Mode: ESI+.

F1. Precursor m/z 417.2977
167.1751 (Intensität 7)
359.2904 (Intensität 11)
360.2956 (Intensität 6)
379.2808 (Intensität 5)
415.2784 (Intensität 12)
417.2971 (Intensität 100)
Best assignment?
Tentative composition C24H42NaO4+. Retention time: 10.2 min.

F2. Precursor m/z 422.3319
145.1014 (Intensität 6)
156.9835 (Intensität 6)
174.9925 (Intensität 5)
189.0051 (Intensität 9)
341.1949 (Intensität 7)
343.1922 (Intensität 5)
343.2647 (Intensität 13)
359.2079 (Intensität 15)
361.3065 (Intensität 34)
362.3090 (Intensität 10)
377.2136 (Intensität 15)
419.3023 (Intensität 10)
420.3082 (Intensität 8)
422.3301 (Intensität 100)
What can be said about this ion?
Tentative composition C24H46NaO4+. What was isolated is the M+1 isotope of that ion. Retention time: 10.2 min.

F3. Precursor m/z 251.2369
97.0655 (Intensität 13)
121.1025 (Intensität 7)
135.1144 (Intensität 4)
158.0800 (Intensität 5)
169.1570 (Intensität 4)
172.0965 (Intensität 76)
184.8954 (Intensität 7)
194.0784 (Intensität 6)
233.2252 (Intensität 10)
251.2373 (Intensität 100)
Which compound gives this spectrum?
Tentative composition C17H31O+. Retention time: 10.0 min.

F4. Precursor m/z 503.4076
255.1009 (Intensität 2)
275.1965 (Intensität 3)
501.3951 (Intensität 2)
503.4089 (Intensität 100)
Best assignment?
Tentative composition C30H56NaO4+. Retention time: 11.8 min.

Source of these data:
Species: Cyanobacteria
MS platform: maXis
Data set: Cyanobacteria Plate 32 33 34
